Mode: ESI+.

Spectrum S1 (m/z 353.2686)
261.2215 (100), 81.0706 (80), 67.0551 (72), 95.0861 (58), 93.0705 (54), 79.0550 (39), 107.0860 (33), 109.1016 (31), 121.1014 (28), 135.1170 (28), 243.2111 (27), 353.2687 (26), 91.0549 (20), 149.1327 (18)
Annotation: A weak lead: MG 18:3, C21H36O4, [M+H]+. Estimated probability 0.57. Energy setting: 27.5.
Peak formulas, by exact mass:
  m/z 353.2687 precursor
  m/z 261.2215 C18H29O+ (C3H8O3 lost)
  m/z 243.2111 C18H27+
  m/z 149.1327 C11H17+
  m/z 135.1170 C10H15+
  m/z 121.1014 C9H13+
  m/z 109.1016 C8H13+
  m/z 107.0860 C8H11+
  m/z 95.0861 C7H11+
  m/z 93.0705 C7H9+
  m/z 91.0549 C7H7+
  m/z 81.0706 C6H9+
  m/z 79.0550 C6H7+
  m/z 67.0551 C5H7+

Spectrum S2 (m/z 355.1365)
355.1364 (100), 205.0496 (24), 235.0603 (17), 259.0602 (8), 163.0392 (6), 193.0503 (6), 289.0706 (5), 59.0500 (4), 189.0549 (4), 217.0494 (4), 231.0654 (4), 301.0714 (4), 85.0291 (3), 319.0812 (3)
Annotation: Small ions: 85.0291 C4H5O2+, 59.0500 C3H7O+. Formula: undetermined. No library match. Energy setting: 27.5.

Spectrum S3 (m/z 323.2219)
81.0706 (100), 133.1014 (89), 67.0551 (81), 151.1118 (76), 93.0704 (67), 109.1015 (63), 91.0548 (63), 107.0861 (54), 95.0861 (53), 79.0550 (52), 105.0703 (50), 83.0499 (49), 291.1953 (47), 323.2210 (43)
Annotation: A weak lead: FA 18:4;O2 methyl ester, C19H30O4, [M+H]+. Estimated probability 0.52. Energy setting: 27.5.
Peak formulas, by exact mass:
  m/z 323.2210 precursor
  m/z 291.1953 C18H27O3+ (CH4O lost)
  m/z 151.1118 C10H15O+
  m/z 133.1014 C10H13+
  m/z 109.1015 C8H13+
  m/z 107.0861 C8H11+
  m/z 105.0703 C8H9+
  m/z 95.0861 C7H11+
  m/z 93.0704 C7H9+
  m/z 91.0548 C7H7+
  m/z 83.0499 C5H7O+
  m/z 81.0706 C6H9+
  m/z 79.0550 C6H7+
  m/z 67.0551 C5H7+

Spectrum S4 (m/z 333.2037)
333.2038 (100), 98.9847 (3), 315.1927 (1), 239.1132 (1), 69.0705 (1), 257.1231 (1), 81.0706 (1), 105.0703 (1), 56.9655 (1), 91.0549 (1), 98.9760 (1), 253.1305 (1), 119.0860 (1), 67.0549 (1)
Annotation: Best ion formula, uncertain: C18H30NaO4+. Estimated probability 0.80. Energy setting: 27.5.
Peak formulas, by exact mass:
  m/z 333.2038 precursor
  m/z 315.1927 C18H28NaO3+ (H2O lost)
  m/z 119.0860 C9H11+
  m/z 105.0703 C8H9+
  m/z 91.0549 C7H7+
  m/z 81.0706 C6H9+
  m/z 69.0705 C5H9+
  m/z 67.0549 C5H7+

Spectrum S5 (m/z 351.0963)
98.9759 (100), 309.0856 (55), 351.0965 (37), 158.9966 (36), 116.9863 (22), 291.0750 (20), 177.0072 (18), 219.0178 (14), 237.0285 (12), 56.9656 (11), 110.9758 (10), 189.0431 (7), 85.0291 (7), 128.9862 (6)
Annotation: Reads as calcium adduct ion (CaC12H23O9+). Estimated probability 0.72. Energy setting: 27.5.

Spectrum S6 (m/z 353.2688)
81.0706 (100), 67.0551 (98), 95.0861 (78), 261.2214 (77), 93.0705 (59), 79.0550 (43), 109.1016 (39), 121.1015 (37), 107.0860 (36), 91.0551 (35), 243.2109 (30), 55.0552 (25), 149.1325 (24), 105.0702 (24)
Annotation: A weak lead: MG 18:3, C21H36O4, [M+H]+. Estimated probability 0.57. Energy setting: 27.5.
Peak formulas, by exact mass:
  m/z 261.2214 C18H29O+ (C3H8O3 lost)
  m/z 243.2109 C18H27+
  m/z 149.1325 C11H17+
  m/z 121.1015 C9H13+
  m/z 109.1016 C8H13+
  m/z 107.0860 C8H11+
  m/z 105.0702 C8H9+
  m/z 95.0861 C7H11+
  m/z 93.0705 C7H9+
  m/z 91.0551 C7H7+
  m/z 81.0706 C6H9+
  m/z 79.0550 C6H7+
  m/z 67.0551 C5H7+
  m/z 55.0552 C4H7+

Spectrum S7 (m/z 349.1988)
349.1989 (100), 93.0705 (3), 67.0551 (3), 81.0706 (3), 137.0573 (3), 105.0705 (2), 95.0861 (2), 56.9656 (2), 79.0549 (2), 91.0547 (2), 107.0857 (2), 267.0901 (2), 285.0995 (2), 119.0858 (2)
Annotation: Best ion formula, uncertain: C18H30NaO5+. Estimated probability 0.83. Energy setting: 27.5.
Peak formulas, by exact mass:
  m/z 349.1989 precursor
  m/z 137.0573 C6H10NaO2+
  m/z 119.0858 C9H11+
  m/z 107.0857 C8H11+
  m/z 105.0705 C8H9+
  m/z 95.0861 C7H11+
  m/z 93.0705 C7H9+
  m/z 91.0547 C7H7+
  m/z 81.0706 C6H9+
  m/z 79.0549 C6H7+
  m/z 67.0551 C5H7+

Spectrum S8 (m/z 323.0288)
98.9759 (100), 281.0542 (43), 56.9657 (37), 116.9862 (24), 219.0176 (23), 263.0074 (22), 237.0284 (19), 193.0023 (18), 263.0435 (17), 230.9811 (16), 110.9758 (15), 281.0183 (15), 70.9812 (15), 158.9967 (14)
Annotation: Reads as calcium adduct ion (CaC9H15O10+). Estimated probability 0.64. Energy setting: 27.5.

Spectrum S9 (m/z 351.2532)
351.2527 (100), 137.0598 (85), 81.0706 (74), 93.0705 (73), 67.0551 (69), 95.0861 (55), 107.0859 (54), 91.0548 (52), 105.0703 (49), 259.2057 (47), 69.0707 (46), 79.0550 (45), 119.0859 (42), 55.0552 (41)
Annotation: A weak lead: MG 18:3;O, C21H36O5, [M+H-H2O]+. Estimated probability 0.64. Energy setting: 27.5.
Peak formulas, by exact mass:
  m/z 351.2527 precursor
  m/z 259.2057 C18H27O+ (C3H8O3 lost)
  m/z 137.0598 C8H9O2+
  m/z 119.0859 C9H11+
  m/z 107.0859 C8H11+
  m/z 105.0703 C8H9+
  m/z 95.0861 C7H11+
  m/z 93.0705 C7H9+
  m/z 91.0548 C7H7+
  m/z 81.0706 C6H9+
  m/z 79.0550 C6H7+
  m/z 69.0707 C5H9+
  m/z 67.0551 C5H7+
  m/z 55.0552 C4H7+

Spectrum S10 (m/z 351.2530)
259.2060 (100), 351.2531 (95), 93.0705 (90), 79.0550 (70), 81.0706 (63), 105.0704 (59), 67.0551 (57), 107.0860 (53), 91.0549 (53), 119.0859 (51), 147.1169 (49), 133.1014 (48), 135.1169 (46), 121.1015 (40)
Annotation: Ion C21H35O4+, likely [M+H]+ of C21H34O4; structure open. Estimated probability 0.93. Energy setting: 27.5.
Peak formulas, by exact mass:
  m/z 351.2531 precursor
  m/z 259.2060 C18H27O+ (C3H8O3 lost)
  m/z 147.1169 C11H15+
  m/z 135.1169 C10H15+
  m/z 133.1014 C10H13+
  m/z 121.1015 C9H13+
  m/z 119.0859 C9H11+
  m/z 107.0860 C8H11+
  m/z 105.0704 C8H9+
  m/z 93.0705 C7H9+
  m/z 91.0549 C7H7+
  m/z 81.0706 C6H9+
  m/z 79.0550 C6H7+
  m/z 67.0551 C5H7+

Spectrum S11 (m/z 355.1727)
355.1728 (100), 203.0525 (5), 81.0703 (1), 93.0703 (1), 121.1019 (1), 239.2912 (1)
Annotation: Ion C16H28NaO7+, likely [M+Na]+ of C16H28O7; structure open. Estimated probability 0.74. Energy setting: 27.5.
Peak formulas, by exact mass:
  m/z 355.1728 precursor
  m/z 203.0525 C6H12NaO6+
  m/z 121.1019 C9H13+
  m/z 93.0703 C7H9+
  m/z 81.0703 C6H9+
Structure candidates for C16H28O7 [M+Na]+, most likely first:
  C=CC(C)(O)CCC=C(C)COC1OC(CO)C(O)C(O)C1O 19%
  CC(C)C1(OC2OC(CO)C(O)C(O)C2O)CC=C(CO)CC1 7%
  6Z-8-Hydroxygeraniol 8-O-glucoside, CC(=CCCC(C)=CCOC1OC(CO)C(O)C(O)C1O)CO 4%
  none of these 70%

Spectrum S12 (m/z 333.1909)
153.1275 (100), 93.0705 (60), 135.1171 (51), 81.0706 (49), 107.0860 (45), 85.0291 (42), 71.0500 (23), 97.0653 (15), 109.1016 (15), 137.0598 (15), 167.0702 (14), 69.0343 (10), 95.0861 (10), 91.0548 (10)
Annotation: Ion C16H29O7+, likely [M+H]+ of C16H28O7; structure open. Estimated probability 0.85. Energy setting: 27.5.
Peak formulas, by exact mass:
  m/z 167.0702 C9H11O3+
  m/z 153.1275 C10H17O+
  m/z 137.0598 C8H9O2+
  m/z 135.1171 C10H15+
  m/z 109.1016 C8H13+
  m/z 107.0860 C8H11+
  m/z 97.0653 C6H9O+
  m/z 95.0861 C7H11+
  m/z 93.0705 C7H9+
  m/z 91.0548 C7H7+
  m/z 85.0291 C4H5O2+
  m/z 81.0706 C6H9+
  m/z 71.0500 C4H7O+
  m/z 69.0343 C4H5O+

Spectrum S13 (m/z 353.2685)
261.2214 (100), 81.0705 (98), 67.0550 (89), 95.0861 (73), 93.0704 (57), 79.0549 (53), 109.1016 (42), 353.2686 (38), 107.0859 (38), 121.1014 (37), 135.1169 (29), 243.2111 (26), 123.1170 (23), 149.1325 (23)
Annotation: A weak lead: MG 18:3, C21H36O4, [M+H]+. Estimated probability 0.57. Energy setting: 27.5.
Peak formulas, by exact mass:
  m/z 353.2686 precursor
  m/z 261.2214 C18H29O+ (C3H8O3 lost)
  m/z 243.2111 C18H27+
  m/z 149.1325 C11H17+
  m/z 135.1169 C10H15+
  m/z 123.1170 C9H15+
  m/z 121.1014 C9H13+
  m/z 109.1016 C8H13+
  m/z 107.0859 C8H11+
  m/z 95.0861 C7H11+
  m/z 93.0704 C7H9+
  m/z 81.0705 C6H9+
  m/z 79.0549 C6H7+
  m/z 67.0550 C5H7+

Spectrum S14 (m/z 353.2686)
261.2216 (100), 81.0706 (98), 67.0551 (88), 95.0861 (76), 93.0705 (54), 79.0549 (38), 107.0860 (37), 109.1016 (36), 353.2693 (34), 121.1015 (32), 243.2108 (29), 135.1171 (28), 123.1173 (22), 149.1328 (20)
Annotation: A weak lead: MG 18:3, C21H36O4, [M+H]+. Estimated probability 0.57. Energy setting: 27.5.
Peak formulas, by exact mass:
  m/z 353.2693 precursor
  m/z 261.2216 C18H29O+ (C3H8O3 lost)
  m/z 243.2108 C18H27+
  m/z 149.1328 C11H17+
  m/z 135.1171 C10H15+
  m/z 123.1173 C9H15+
  m/z 121.1015 C9H13+
  m/z 109.1016 C8H13+
  m/z 107.0860 C8H11+
  m/z 95.0861 C7H11+
  m/z 93.0705 C7H9+
  m/z 81.0706 C6H9+
  m/z 79.0549 C6H7+
  m/z 67.0551 C5H7+

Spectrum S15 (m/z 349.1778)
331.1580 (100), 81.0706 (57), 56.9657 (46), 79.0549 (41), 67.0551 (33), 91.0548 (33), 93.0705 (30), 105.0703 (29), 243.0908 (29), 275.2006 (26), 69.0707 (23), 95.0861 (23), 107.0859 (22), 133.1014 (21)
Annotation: Small ions: 133.1014 C10H13+, 107.0859 C8H11+, 105.0703 C8H9+, 95.0861 C7H11+, 93.0705 C7H9+, 91.0548 C7H7+, 81.0706 C6H9+, 79.0549 C6H7+, 69.0707 C5H9+, 67.0551 C5H7+. Possible markers: 91.0548 (benzyl or tropylium). Formula: undetermined. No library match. Energy setting: 27.5.

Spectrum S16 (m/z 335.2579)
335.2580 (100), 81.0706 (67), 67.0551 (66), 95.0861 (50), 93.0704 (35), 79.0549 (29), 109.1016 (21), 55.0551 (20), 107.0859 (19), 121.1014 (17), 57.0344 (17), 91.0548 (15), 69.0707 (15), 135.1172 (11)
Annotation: A weak lead: MG 18:3, C21H36O4, [M+H-H2O]+. Estimated probability 0.60. Energy setting: 27.5.
Peak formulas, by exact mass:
  m/z 335.2580 precursor
  m/z 135.1172 C10H15+
  m/z 121.1014 C9H13+
  m/z 109.1016 C8H13+
  m/z 107.0859 C8H11+
  m/z 95.0861 C7H11+
  m/z 93.0704 C7H9+
  m/z 91.0548 C7H7+
  m/z 81.0706 C6H9+
  m/z 79.0549 C6H7+
  m/z 69.0707 C5H9+
  m/z 67.0551 C5H7+
  m/z 57.0344 C3H5O+
  m/z 55.0551 C4H7+

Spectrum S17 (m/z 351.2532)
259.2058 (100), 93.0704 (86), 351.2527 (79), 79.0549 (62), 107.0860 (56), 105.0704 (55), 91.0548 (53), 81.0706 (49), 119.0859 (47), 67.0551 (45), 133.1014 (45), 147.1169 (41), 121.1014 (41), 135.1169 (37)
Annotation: Ion C21H35O4+, likely [M+H]+ of C21H34O4; structure open. Estimated probability 0.93. Energy setting: 27.5.
Peak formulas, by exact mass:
  m/z 351.2527 precursor
  m/z 259.2058 C18H27O+ (C3H8O3 lost)
  m/z 147.1169 C11H15+
  m/z 135.1169 C10H15+
  m/z 133.1014 C10H13+
  m/z 121.1014 C9H13+
  m/z 119.0859 C9H11+
  m/z 107.0860 C8H11+
  m/z 105.0704 C8H9+
  m/z 93.0704 C7H9+
  m/z 91.0548 C7H7+
  m/z 81.0706 C6H9+
  m/z 79.0549 C6H7+
  m/z 67.0551 C5H7+

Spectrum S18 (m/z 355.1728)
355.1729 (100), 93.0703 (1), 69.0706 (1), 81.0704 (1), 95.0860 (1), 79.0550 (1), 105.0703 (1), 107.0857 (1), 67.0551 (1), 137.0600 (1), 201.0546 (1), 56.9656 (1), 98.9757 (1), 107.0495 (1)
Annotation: Best ion formula, uncertain: C16H28NaO7+. Estimated probability 0.59. Energy setting: 27.5.
Peak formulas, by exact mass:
  m/z 355.1729 precursor
  m/z 137.0600 C8H9O2+
  m/z 107.0857 C8H11+
  m/z 107.0495 C7H7O+
  m/z 105.0703 C8H9+
  m/z 95.0860 C7H11+
  m/z 93.0703 C7H9+
  m/z 81.0704 C6H9+
  m/z 79.0550 C6H7+
  m/z 69.0706 C5H9+
  m/z 67.0551 C5H7+

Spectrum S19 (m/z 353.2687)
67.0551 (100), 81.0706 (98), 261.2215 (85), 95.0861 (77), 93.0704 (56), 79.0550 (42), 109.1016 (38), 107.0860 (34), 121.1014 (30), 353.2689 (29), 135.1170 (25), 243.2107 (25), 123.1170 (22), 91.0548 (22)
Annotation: A weak lead: MG 18:3, C21H36O4, [M+H]+. Estimated probability 0.57. Energy setting: 27.5.
Peak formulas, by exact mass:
  m/z 353.2689 precursor
  m/z 261.2215 C18H29O+ (C3H8O3 lost)
  m/z 243.2107 C18H27+
  m/z 135.1170 C10H15+
  m/z 123.1170 C9H15+
  m/z 121.1014 C9H13+
  m/z 109.1016 C8H13+
  m/z 107.0860 C8H11+
  m/z 95.0861 C7H11+
  m/z 93.0704 C7H9+
  m/z 91.0548 C7H7+
  m/z 81.0706 C6H9+
  m/z 79.0550 C6H7+
  m/z 67.0551 C5H7+

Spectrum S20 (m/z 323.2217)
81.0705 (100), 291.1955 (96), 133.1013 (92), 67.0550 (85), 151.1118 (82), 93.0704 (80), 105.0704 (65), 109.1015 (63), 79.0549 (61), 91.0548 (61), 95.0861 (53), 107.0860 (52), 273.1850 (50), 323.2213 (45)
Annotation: A weak lead: FA 18:4;O2 methyl ester, C19H30O4, [M+H]+. Estimated probability 0.52. Energy setting: 27.5.
Peak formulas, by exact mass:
  m/z 323.2213 precursor
  m/z 291.1955 C18H27O3+ (CH4O lost)
  m/z 273.1850 C18H25O2+ (CH6O2 lost)
  m/z 151.1118 C10H15O+
  m/z 133.1013 C10H13+
  m/z 109.1015 C8H13+
  m/z 107.0860 C8H11+
  m/z 105.0704 C8H9+
  m/z 95.0861 C7H11+
  m/z 93.0704 C7H9+
  m/z 91.0548 C7H7+
  m/z 81.0705 C6H9+
  m/z 79.0549 C6H7+
  m/z 67.0550 C5H7+

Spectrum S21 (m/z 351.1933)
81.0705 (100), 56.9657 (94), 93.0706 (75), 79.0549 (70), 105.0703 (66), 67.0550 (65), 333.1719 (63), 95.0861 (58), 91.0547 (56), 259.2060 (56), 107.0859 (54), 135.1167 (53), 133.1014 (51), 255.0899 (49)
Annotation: Small ions: 135.1167 C10H15+, 133.1014 C10H13+, 107.0859 C8H11+, 105.0703 C8H9+, 95.0861 C7H11+, 93.0706 C7H9+, 91.0547 C7H7+, 81.0705 C6H9+, 79.0549 C6H7+, 67.0550 C5H7+. Possible markers: 91.0547 (benzyl or tropylium). Formula: undetermined. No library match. Energy setting: 27.5.

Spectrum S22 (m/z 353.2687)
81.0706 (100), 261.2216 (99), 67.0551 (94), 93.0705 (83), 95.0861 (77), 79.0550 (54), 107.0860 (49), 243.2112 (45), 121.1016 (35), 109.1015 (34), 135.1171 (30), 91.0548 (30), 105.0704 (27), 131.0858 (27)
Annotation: A weak lead: MG 18:3, C21H36O4, [M+H]+. Estimated probability 0.57. Energy setting: 27.5.
Peak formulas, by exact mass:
  m/z 261.2216 C18H29O+ (C3H8O3 lost)
  m/z 243.2112 C18H27+
  m/z 135.1171 C10H15+
  m/z 131.0858 C10H11+
  m/z 121.1016 C9H13+
  m/z 109.1015 C8H13+
  m/z 107.0860 C8H11+
  m/z 105.0704 C8H9+
  m/z 95.0861 C7H11+
  m/z 93.0705 C7H9+
  m/z 91.0548 C7H7+
  m/z 81.0706 C6H9+
  m/z 79.0550 C6H7+
  m/z 67.0551 C5H7+

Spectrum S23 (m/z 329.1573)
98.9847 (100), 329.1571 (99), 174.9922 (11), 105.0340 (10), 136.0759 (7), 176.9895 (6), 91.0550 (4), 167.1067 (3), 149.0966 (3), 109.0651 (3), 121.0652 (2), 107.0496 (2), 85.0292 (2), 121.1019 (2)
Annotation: Small ions: 136.0759 C8H10NO+. Ranked ion formulas (unconfirmed): C14H26NaO7+ 0.14. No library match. Energy setting: 27.5.

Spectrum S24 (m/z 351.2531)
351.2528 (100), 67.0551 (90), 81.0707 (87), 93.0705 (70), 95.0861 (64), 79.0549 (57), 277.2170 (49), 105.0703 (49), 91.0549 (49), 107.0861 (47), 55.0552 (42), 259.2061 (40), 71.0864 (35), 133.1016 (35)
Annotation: A weak lead: MG 18:3;O, C21H36O5, [M+H-H2O]+. Estimated probability 0.64. Energy setting: 27.5.
Peak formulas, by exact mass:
  m/z 351.2528 precursor
  m/z 277.2170 C18H29O2+ (C3H6O2 lost)
  m/z 259.2061 C18H27O+ (C3H8O3 lost)
  m/z 133.1016 C10H13+
  m/z 107.0861 C8H11+
  m/z 105.0703 C8H9+
  m/z 95.0861 C7H11+
  m/z 93.0705 C7H9+
  m/z 91.0549 C7H7+
  m/z 81.0707 C6H9+
  m/z 79.0549 C6H7+
  m/z 71.0864 C5H11+
  m/z 67.0551 C5H7+
  m/z 55.0552 C4H7+

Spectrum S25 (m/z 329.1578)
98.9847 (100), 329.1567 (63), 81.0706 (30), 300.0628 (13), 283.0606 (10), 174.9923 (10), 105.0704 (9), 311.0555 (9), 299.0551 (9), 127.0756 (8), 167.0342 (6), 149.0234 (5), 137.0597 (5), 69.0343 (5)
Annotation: Small ions: 127.0756 C7H11O2+, 105.0704 C8H9+, 81.0706 C6H9+. Formula: undetermined. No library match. Energy setting: 27.5.

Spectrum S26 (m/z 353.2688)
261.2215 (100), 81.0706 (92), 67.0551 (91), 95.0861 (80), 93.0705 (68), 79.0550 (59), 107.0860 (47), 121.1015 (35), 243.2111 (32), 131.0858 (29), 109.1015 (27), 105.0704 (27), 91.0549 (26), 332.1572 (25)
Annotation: A weak lead: MG 18:3, C21H36O4, [M+H]+. Estimated probability 0.57. Energy setting: 27.5.
Peak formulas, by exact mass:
  m/z 261.2215 C18H29O+ (C3H8O3 lost)
  m/z 243.2111 C18H27+
  m/z 131.0858 C10H11+
  m/z 121.1015 C9H13+
  m/z 109.1015 C8H13+
  m/z 107.0860 C8H11+
  m/z 105.0704 C8H9+
  m/z 95.0861 C7H11+
  m/z 93.0705 C7H9+
  m/z 91.0549 C7H7+
  m/z 81.0706 C6H9+
  m/z 79.0550 C6H7+
  m/z 67.0551 C5H7+

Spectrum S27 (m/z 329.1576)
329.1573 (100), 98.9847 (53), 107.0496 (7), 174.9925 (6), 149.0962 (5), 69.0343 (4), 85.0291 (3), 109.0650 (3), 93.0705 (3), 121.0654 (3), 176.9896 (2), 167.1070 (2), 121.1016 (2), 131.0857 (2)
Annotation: Small ions: 149.0962 C10H13O+, 121.0654 C8H9O+, 109.0650 C7H9O+, 107.0496 C7H7O+, 93.0705 C7H9+, 85.0291 C4H5O2+, 69.0343 C4H5O+. Ranked ion formulas (unconfirmed): C14H26NaO7+ 0.13. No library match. Energy setting: 27.5.

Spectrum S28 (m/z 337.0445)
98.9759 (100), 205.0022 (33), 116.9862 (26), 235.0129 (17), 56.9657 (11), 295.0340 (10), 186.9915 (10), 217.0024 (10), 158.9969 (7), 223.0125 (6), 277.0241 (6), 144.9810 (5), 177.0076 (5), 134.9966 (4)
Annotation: Reads as calcium adduct ion (CaC10H17O10+). Estimated probability 0.68. Energy setting: 27.5.

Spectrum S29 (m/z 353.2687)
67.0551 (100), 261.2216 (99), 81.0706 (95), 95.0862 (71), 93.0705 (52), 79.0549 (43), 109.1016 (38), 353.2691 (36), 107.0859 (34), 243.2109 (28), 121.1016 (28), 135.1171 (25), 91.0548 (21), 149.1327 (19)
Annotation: A weak lead: MG 18:3, C21H36O4, [M+H]+. Estimated probability 0.57. Energy setting: 27.5.
Peak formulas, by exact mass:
  m/z 353.2691 precursor
  m/z 261.2216 C18H29O+ (C3H8O3 lost)
  m/z 243.2109 C18H27+
  m/z 149.1327 C11H17+
  m/z 135.1171 C10H15+
  m/z 121.1016 C9H13+
  m/z 109.1016 C8H13+
  m/z 107.0859 C8H11+
  m/z 95.0862 C7H11+
  m/z 93.0705 C7H9+
  m/z 91.0548 C7H7+
  m/z 81.0706 C6H9+
  m/z 79.0549 C6H7+
  m/z 67.0551 C5H7+

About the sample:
Species named by the depositors: Salix chienii
Acquired on: Q Exactive
Project: Reference metabolome of Salix chienii, several tissues, redundant spectra removed
